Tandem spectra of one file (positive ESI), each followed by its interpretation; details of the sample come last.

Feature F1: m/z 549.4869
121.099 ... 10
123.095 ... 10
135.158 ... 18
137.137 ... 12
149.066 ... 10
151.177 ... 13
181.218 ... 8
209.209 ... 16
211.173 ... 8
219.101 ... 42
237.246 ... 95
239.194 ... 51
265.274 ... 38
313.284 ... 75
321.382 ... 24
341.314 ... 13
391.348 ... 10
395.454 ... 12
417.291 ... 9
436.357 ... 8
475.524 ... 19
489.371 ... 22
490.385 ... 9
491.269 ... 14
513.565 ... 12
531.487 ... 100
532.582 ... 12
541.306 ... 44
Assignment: The ion is C35H65O4+. A better scan would help confirm this. RT 43.9 min.

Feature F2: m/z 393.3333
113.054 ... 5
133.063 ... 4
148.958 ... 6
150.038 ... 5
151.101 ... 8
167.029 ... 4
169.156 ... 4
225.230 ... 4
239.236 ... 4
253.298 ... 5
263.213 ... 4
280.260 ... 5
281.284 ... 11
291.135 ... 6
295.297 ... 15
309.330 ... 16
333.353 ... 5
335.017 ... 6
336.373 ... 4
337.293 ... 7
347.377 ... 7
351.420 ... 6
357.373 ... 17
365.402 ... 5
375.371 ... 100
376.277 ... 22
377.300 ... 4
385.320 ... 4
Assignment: Best ion formula, uncertain: C25H45O3+. A better scan would help confirm this. RT 44.1 min.

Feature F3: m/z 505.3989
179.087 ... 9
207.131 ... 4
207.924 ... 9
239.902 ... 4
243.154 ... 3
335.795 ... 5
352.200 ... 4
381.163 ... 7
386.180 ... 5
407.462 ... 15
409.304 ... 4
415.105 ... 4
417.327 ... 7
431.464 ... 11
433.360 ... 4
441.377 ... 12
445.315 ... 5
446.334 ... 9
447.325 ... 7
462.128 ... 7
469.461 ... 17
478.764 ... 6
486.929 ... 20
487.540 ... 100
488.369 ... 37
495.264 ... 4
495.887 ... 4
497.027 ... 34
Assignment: Best ion formula, uncertain: C30H53N2O4+. A better scan would help confirm this. RT 44.6 min.

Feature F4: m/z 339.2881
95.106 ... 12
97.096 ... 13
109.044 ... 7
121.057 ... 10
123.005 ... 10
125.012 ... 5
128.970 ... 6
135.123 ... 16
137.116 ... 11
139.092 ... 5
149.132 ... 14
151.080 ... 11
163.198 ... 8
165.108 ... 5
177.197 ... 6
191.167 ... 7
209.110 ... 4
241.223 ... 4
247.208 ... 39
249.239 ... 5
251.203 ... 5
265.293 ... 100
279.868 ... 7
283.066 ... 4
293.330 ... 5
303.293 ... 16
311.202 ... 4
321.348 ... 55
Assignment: The ion is C21H39O3+. A better scan would help confirm this. RT 43.9 min.

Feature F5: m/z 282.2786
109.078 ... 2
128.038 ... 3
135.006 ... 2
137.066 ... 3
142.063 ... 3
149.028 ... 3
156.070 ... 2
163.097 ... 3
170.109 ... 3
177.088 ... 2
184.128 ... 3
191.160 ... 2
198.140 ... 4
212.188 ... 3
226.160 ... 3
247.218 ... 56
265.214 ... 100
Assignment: The ion is C18H36NO+. A better scan would help confirm this. Much of the strong signal is not assigned to this ion. RT 44.6 min.

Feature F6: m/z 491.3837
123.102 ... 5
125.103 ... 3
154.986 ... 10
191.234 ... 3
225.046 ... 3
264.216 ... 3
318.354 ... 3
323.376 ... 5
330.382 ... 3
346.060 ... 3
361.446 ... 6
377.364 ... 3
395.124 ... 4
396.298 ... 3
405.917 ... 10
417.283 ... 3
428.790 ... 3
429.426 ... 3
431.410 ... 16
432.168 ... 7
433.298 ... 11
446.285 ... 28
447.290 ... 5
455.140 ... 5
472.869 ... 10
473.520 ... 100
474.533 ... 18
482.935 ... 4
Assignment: Best ion formula, uncertain: C29H51N2O4+. A better scan would help confirm this. Much of the strong signal is not assigned to this ion. RT 44.0 min.

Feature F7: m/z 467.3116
128.953 ... 1
135.132 ... 1
140.003 ... 1
327.154 ... 1
329.172 ... 6 C18H26NaO4+
377.710 ... 1
379.963 ... 1
467.312 ... 100 precursor
Assignment: Best ion formula, uncertain: C28H44NaO4+. Estimated probability 0.65. RT 43.9 min.
Structure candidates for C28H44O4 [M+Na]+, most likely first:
- CC1CCC(C(C)C)C(OC(=O)C2=CCC(C(=O)OC3CC(C)CCC3C(C)C)=CC2)C1 8%
- CC1CCC(C(C)C)C(OC(=O)C2=CCC(C(=O)OC3CC(C)CCC3C(C)C)C=C2)C1 (in silico) 6%
- other 86%

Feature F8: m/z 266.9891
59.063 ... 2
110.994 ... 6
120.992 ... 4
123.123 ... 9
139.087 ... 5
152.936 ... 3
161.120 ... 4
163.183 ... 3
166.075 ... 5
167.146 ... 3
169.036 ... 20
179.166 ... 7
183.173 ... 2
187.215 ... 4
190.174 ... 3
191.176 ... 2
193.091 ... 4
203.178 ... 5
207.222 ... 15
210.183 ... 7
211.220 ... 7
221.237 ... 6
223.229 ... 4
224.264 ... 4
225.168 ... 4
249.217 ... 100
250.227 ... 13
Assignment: Likely inorganic or metal-containing ion. A better scan would help confirm this. Estimated probability 0.78. RT 44.1 min.

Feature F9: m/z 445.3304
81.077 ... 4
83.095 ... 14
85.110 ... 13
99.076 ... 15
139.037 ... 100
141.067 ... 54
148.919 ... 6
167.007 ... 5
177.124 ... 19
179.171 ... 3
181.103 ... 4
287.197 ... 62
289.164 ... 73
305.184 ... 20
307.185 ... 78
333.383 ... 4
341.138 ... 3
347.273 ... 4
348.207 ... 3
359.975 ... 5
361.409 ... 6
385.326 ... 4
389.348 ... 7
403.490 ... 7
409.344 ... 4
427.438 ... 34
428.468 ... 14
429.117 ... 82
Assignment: Best ion formula, uncertain: C28H45O4+. A better scan would help confirm this. Much of the strong signal is not assigned to this ion. RT 44.7 min.

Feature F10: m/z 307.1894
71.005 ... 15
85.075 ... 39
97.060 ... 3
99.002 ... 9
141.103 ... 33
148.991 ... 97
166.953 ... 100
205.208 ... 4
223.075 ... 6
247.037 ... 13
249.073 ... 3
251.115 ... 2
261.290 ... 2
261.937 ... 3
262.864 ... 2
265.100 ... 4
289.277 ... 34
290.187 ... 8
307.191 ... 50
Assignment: The ion is C18H27O4+. A better scan would help confirm this. Much of the strong signal is not assigned to this ion. RT 44.6 min.

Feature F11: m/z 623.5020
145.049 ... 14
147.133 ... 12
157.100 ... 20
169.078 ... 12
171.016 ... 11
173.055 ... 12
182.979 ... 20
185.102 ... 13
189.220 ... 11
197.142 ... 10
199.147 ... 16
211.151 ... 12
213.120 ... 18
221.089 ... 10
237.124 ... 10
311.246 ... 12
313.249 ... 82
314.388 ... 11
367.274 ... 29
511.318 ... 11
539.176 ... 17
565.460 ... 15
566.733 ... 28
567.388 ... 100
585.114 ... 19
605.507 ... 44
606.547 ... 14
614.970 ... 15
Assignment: Best ion formula, uncertain: C41H67O4+. Much of the strong signal is not assigned to this ion. RT 43.9 min.

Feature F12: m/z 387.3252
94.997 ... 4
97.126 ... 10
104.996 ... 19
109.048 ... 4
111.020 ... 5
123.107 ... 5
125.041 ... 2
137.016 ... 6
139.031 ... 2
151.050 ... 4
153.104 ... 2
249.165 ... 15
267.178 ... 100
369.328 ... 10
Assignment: The ion is C26H43O2+. A better scan would help confirm this. Much of the strong signal is not assigned to this ion. RT 44.2 min.

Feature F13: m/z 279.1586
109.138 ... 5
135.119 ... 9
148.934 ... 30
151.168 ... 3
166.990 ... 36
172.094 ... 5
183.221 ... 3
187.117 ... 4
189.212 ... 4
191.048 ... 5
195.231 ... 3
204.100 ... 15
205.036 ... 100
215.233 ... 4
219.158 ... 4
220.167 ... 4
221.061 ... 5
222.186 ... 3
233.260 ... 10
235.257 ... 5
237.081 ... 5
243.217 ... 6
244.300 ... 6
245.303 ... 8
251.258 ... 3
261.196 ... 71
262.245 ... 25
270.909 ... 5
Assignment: Best ion formula, uncertain: C16H23O4+. A better scan would help confirm this. Much of the strong signal is not assigned to this ion. RT 43.8 min.

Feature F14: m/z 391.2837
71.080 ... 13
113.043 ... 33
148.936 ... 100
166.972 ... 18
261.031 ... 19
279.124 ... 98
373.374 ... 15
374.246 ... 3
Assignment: Best ion formula, uncertain: C24H39O4+. A better scan would help confirm this. Much of the strong signal is not assigned to this ion. RT 44.0 min.

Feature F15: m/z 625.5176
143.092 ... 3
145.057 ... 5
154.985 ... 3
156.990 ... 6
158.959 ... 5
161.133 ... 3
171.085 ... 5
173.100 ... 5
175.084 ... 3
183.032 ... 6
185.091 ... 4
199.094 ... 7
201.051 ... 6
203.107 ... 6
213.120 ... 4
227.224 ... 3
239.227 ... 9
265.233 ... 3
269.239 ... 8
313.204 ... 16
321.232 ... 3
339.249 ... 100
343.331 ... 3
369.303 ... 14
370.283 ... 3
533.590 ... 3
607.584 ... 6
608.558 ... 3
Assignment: Best ion formula, uncertain: C41H69O4+. A better scan would help confirm this. Much of the strong signal is not assigned to this ion. RT 45.0 min.

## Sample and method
Species: Homo sapiens
MS platform: LTQ Orbitrap Velos
Sample: method: lipidomics, positive mode; treatment: MERS-CoV expressing RFP infection; time: 7 hours; material: Calu-3 2B4 cells
Study: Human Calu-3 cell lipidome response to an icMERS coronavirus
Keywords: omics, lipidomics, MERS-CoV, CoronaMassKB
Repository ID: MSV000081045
